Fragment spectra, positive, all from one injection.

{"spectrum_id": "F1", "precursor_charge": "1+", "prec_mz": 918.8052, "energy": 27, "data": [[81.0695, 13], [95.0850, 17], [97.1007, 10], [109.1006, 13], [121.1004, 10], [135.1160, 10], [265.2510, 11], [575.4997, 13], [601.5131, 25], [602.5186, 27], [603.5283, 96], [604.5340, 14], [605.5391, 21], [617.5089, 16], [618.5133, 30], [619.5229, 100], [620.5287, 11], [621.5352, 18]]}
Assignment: Best ion formula, uncertain: C57H106NO7+. What was isolated is the M+2 isotope of that ion. Estimated probability 0.75. tR 14.0 min.

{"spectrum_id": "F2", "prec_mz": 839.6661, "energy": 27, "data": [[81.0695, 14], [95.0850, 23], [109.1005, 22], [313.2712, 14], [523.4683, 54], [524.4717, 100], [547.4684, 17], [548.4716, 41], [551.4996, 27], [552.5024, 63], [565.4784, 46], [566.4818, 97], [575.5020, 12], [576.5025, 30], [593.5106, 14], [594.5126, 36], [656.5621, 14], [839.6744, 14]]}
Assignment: Fragments with one fitting formula: 109.1005 C8H13+, 95.0850 C7H11+, 81.0695 C6H9+. No confident formula. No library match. The spectrum may be mixed. tR 14.0 min.

{"spectrum_id": "F3", "precursor_charge": "1+", "prec_mz": 864.7647, "energy": 27, "data": [[81.0695, 12, "C6H9+"], [83.0851, 7, "C6H11+"], [95.0850, 17, "C7H11+"], [109.1006, 14, "C8H13+"], [123.1161, 8, "C9H15+"], [135.1160, 7, "C10H15+"], [239.2352, 10, "C16H31O+"], [243.2089, 8, "C18H27+"], [261.2194, 16, "C18H29O+"], [279.2298, 17, "C18H31O2+"], [313.2714, 9, "C19H37O3+"], [467.3700, 7, "C28H51O5+"], [549.4841, 12, "C35H65O4+"], [551.4996, 73, "C35H67O4+"], [565.4786, 12, "C35H65O5+"], [573.4838, 12], [577.5151, 47, "C37H69O4+"], [591.4942, 100, "C37H67O5+"]]}
Assignment: Best ion formula, uncertain: C53H102NO7+. tR 14.1 min.

{"spectrum_id": "F4", "prec_mz": 919.7365, "energy": 27, "data": [[81.0694, 8, "C6H9+"], [83.0851, 7, "C6H11+"], [95.0850, 12, "C7H11+"], [97.1006, 8, "C7H13+"], [109.1005, 8, "C8H13+"], [121.1004, 7, "C9H13+"], [265.2508, 9], [299.2558, 9, "C18H35O3+"], [602.5172, 8], [603.5295, 37], [604.5334, 73], [605.5381, 12], [606.5425, 13], [618.5124, 16], [619.5234, 53], [620.5278, 100], [622.5419, 7], [919.7297, 15, "C57H100NaO7+ (precursor)"]]}
Assignment: Best ion formula, uncertain: C57H100NaO7+. The spectrum may be mixed. tR 14.1 min.

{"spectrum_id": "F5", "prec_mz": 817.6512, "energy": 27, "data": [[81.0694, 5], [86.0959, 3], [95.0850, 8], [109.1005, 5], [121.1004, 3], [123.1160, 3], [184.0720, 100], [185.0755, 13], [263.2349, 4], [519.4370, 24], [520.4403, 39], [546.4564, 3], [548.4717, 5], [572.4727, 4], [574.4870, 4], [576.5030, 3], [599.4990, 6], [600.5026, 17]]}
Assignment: Likely the lipid PC 38:1 (C46H90NO8P, [M+H]+). What was isolated is the M+1 isotope of that ion. Estimated probability 0.79. The spectrum may be mixed. tR 14.1 min.

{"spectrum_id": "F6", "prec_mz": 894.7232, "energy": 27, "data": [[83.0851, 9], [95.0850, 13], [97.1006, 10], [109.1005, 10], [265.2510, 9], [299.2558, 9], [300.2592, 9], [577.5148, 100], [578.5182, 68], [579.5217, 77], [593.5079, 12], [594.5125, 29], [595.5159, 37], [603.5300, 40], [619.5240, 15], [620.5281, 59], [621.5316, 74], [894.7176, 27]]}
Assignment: Best ion formula, uncertain: C55H98NaO7+. The spectrum may be mixed. tR 14.0 min.

{"spectrum_id": "F7", "precursor_charge": "1+", "prec_mz": 869.7207, "energy": 27, "data": [[95.0851, 1, "C7H11+"], [184.0720, 3], [293.2064, 6, "C16H30NaO3+"], [319.2219, 4, "C18H32NaO3+"], [321.2375, 3, "C18H34NaO3+"], [551.4991, 1], [552.5031, 1], [571.4639, 1], [577.5144, 1], [578.5203, 1], [587.4605, 4], [599.4983, 1], [613.4757, 12, "C37H66NaO5+"], [615.4917, 1], [641.5062, 1, "C39H70NaO5+"], [869.7136, 100, "C53H98NaO7+ (precursor)"]]}
Assignment: Best ion formula, uncertain: C53H98NaO7+. tR 14.0 min.

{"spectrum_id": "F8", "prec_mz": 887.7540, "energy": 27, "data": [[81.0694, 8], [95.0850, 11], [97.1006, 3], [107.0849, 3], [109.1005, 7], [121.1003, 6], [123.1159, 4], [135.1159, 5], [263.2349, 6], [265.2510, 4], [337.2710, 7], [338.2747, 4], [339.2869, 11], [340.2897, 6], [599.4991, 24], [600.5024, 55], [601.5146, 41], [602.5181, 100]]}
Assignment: Best ion formula, uncertain: C55H100NO7+. tR 14.0 min.

{"spectrum_id": "F9", "prec_mz": 893.7206, "energy": 27, "data": [[81.0695, 8, "C6H9+"], [83.0851, 7, "C6H11+"], [95.0851, 12, "C7H11+"], [97.1007, 8, "C7H13+"], [109.1006, 8, "C8H13+"], [121.1005, 5, "C9H13+"], [265.2509, 7], [299.2560, 12, "C18H35O3+"], [300.2593, 6], [577.5152, 47], [578.5186, 95], [579.5222, 11], [580.5256, 9], [593.5087, 27], [594.5129, 51], [619.5246, 47], [620.5285, 100], [893.7147, 9, "C55H98NaO7+ (precursor)"]]}
Assignment: Best ion formula, uncertain: C55H98NaO7+. The spectrum may be mixed. tR 14.1 min.

{"spectrum_id": "F10", "precursor_charge": "1+", "prec_mz": 897.7493, "energy": 27, "data": [[319.2220, 2], [320.2255, 2], [321.2379, 9], [577.5135, 1], [578.5179, 1], [579.5223, 1], [599.4944, 1], [613.4746, 1, "C37H66NaO5+"], [614.4796, 2], [615.4901, 6], [639.4915, 1, "C39H68NaO5+"], [640.4946, 2], [641.5048, 11, "C39H70NaO5+"], [897.7410, 100, "C55H102NaO7+ (precursor)"]]}
Assignment: Best ion formula, uncertain: C55H102NaO7+. tR 14.0 min.

{"spectrum_id": "F11", "precursor_charge": "1+", "prec_mz": 816.6474, "energy": 27, "data": [[81.0695, 3], [86.0960, 3], [95.0850, 5, "C7H11+"], [109.1006, 4], [123.1161, 2], [183.1732, 3], [184.0720, 100, "C5H15NO4P+"], [263.2351, 4, "C18H31O+"], [519.4372, 47, "C33H59O4+"], [599.4993, 23]]}
Assignment: C46H91NO8P+; most likely C46H90NO8P as [M+H]+. No structure assigned. This scan alone may not settle the call. Estimated probability 0.92. The spectrum may be mixed. tR 14.0 min.

{"spectrum_id": "F12", "precursor_charge": "1+", "prec_mz": 800.6531, "energy": 27, "data": [[86.0960, 3], [184.0720, 100, "C5H15NO4P+"]]}
Assignment: Likely the lipid PC O-38:2 (C46H90NO7P, [M+H]+). Estimated probability 0.89. tR 13.9 min.

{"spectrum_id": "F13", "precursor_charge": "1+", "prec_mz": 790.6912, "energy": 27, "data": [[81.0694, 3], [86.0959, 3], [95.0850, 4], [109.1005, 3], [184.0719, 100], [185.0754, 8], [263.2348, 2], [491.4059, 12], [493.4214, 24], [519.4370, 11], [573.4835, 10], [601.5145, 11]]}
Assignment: Likely the lipid SM 40:0;O2 (C45H93N2O6P, [M+H]+). What was isolated is the M+1 isotope of that ion. Estimated probability 0.80. tR 14.0 min.

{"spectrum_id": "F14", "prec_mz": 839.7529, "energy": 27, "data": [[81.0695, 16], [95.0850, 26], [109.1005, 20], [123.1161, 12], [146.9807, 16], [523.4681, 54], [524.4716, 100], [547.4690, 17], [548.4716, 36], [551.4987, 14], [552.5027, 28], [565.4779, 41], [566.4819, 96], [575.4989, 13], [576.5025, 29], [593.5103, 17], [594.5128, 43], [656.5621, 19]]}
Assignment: The ion is C51H100NO7+. What was isolated is the M+1 isotope of that ion. The spectrum may be mixed. tR 13.9 min.

{"spectrum_id": "F15", "precursor_charge": "1+", "prec_mz": 895.8078, "energy": 27, "data": [[95.0850, 8, "C7H11+"], [319.2220, 100, "C15H31N2O5+"], [321.2377, 15], [577.5150, 27], [578.5186, 38], [579.5215, 13], [580.5256, 11], [595.5157, 6], [597.4822, 9, "C34H65N2O6+"], [598.4869, 12], [599.4971, 15, "C34H67N2O6+"], [603.5311, 6, "C34H71N2O6+"], [604.5339, 16], [613.4760, 64, "C34H65N2O7+"], [615.4919, 10, "C34H67N2O7+"], [621.5322, 12, "C34H73N2O7+"], [622.5358, 12, "C38H72NO5+"], [639.4915, 99]]}
Assignment: Best ion formula, uncertain: C54H107N2O7+. Another ion of the same compound would help confirm this. Estimated probability 0.78. The spectrum may be mixed. tR 14.1 min.

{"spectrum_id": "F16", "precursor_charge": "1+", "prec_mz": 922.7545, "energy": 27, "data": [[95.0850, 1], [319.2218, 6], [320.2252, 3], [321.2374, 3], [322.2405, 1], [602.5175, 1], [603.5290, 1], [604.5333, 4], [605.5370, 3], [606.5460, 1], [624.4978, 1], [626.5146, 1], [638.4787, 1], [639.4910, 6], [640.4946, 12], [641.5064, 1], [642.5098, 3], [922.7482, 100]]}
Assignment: Best ion formula, uncertain: C57H102NaO7+. tR 14.1 min.

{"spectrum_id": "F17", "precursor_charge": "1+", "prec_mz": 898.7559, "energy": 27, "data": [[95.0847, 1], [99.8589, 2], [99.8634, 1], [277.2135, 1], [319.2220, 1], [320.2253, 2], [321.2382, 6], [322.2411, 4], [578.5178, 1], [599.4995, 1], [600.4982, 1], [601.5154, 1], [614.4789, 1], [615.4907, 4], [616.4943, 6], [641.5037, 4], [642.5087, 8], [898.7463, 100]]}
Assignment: Best ion formula, uncertain: C55H102NaO7+. What was isolated is the M+1 isotope of that ion. tR 13.9 min.

{"spectrum_id": "F18", "precursor_charge": "1+", "prec_mz": 878.7812, "energy": 27, "data": [[81.0695, 14, "C6H9+"], [95.0850, 20, "C7H11+"], [97.1007, 10, "C7H13+"], [109.1006, 15, "C8H13+"], [123.1160, 9, "C9H15+"], [245.2245, 9, "C18H29+"], [263.2350, 11, "C18H31O+"], [265.2506, 10, "C18H33O+"], [299.2557, 12, "C18H35O3+"], [561.4838, 21, "C36H65O4+"], [563.4994, 100, "C36H67O4+"], [565.5133, 14, "C36H69O4+"], [577.5165, 29, "C37H69O4+"], [579.4938, 46, "C36H67O5+"], [591.4895, 11, "C37H67O5+"], [601.5147, 20], [605.5093, 40, "C38H69O5+"], [619.5251, 42, "C39H71O5+"]]}
Assignment: C54H104NO7+; most likely C54H100O7 as [M+NH4]+. No structure assigned. Estimated probability 0.90. tR 14.1 min.

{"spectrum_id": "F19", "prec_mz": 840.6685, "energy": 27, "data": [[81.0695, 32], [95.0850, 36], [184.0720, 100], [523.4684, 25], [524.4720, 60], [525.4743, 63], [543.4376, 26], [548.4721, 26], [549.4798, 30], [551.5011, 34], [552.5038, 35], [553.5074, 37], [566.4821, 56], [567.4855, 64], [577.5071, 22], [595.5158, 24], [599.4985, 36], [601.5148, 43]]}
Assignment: Fragments with one fitting formula: 95.0850 C7H11+, 81.0695 C6H9+. No confident formula. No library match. The spectrum may be mixed. tR 14.0 min.

{"spectrum_id": "F20", "precursor_charge": "1+", "prec_mz": 895.7350, "energy": 27, "data": [[95.0850, 1, "C7H11+"], [319.2220, 11], [321.2376, 3], [577.5151, 4], [578.5186, 6], [579.5216, 2], [580.5255, 2], [595.5157, 1], [599.4962, 1], [603.5305, 1], [604.5340, 2], [613.4760, 7], [615.4919, 2], [620.5280, 1], [621.5320, 2], [622.5354, 2], [639.4916, 11, "C39H68NaO5+"], [895.7298, 100, "C55H100NaO7+ (precursor)"]]}
Assignment: Best ion formula, uncertain: C55H100NaO7+. tR 14.0 min.

{"spectrum_id": "F21", "prec_mz": 881.7212, "energy": 27, "data": [[95.0848, 1, "C7H11+"], [97.9666, 3], [97.9706, 1], [319.2216, 9, "C18H32NaO3+"], [321.2373, 3, "C18H34NaO3+"], [563.5003, 3], [564.5018, 3], [565.5073, 1], [578.5189, 2], [585.4822, 1], [599.4586, 6], [601.4758, 1], [607.5157, 1], [608.5216, 1], [625.4753, 2, "C38H66NaO5+"], [639.4910, 7, "C39H68NaO5+"], [641.5076, 2], [881.7139, 100, "C54H98NaO7+ (precursor)"]]}
Assignment: Best ion formula, uncertain: C54H98NaO7+. tR 13.9 min.

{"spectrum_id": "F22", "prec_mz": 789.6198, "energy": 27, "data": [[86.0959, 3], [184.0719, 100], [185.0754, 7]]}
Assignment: Likely the lipid PC 36:1 (C44H86NO8P, [M+H]+). What was isolated is the M+1 isotope of that ion. Estimated probability 0.88. tR 14.1 min.

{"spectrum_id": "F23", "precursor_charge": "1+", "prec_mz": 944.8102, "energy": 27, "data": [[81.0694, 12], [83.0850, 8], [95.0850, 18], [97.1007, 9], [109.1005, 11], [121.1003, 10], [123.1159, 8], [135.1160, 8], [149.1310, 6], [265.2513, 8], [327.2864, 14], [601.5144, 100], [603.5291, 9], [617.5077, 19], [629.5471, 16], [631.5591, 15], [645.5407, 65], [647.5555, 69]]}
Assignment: Fragments with one fitting formula: 135.1160 C10H15+, 123.1159 C9H15+, 121.1003 C9H13+, 109.1005 C8H13+, 97.1007 C7H13+, 95.0850 C7H11+, 83.0850 C6H11+, 81.0694 C6H9+. No confident formula. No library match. The spectrum may be mixed. tR 14.1 min.

{"spectrum_id": "F24", "precursor_charge": "1+", "prec_mz": 916.7962, "energy": 27, "data": [[81.0695, 15, "C6H9+"], [95.0850, 20, "C7H11+"], [97.1007, 7, "C7H13+"], [109.1006, 13, "C8H13+"], [121.1004, 12, "C9H13+"], [135.1160, 13, "C10H15+"], [149.1315, 9, "C11H17+"], [243.2091, 9, "C18H27+"], [261.2194, 15, "C18H29O+"], [265.2507, 15, "C18H33O+"], [279.2298, 19, "C18H31O2+"], [339.2869, 12, "C21H39O3+"], [599.4995, 18, "C39H67O4+"], [601.5151, 35, "C39H69O4+"], [603.5306, 93, "C39H71O4+"], [615.4941, 10, "C39H67O5+"], [617.5098, 100, "C39H69O5+"], [619.5255, 18, "C39H71O5+"]]}
Assignment: Best ion formula, uncertain: C57H106NO7+. tR 14.1 min.

{"spectrum_id": "F25", "precursor_charge": "1+", "prec_mz": 911.7094, "energy": 27, "data": [[177.1257, 6, "C12H17O+"], [261.2195, 5, "C18H29O+"], [275.1986, 17, "C18H27O2+"], [276.2010, 6], [277.2141, 13, "C18H29O2+"], [278.2183, 5], [331.2244, 5, "C21H31O3+"], [335.2519, 9], [580.5324, 6], [600.5012, 8], [602.5169, 11], [612.4666, 7], [613.4790, 7], [614.4807, 12], [629.5093, 8, "C40H69O5+"], [638.5427, 5], [655.5223, 11], [911.7020, 100, "C55H100KO7+ (precursor)"]]}
Assignment: Best ion formula, uncertain: C55H100KO7+. tR 14.1 min.

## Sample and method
Source: Helicoverpa armigera
Instrument: Thermo Fusion Tribrid Orbitrap
Time: late response (48 h)
Material: whole larvae
Treatment: artificial diet (control)
Method: positive mode
Medium: artificial diet
Sample: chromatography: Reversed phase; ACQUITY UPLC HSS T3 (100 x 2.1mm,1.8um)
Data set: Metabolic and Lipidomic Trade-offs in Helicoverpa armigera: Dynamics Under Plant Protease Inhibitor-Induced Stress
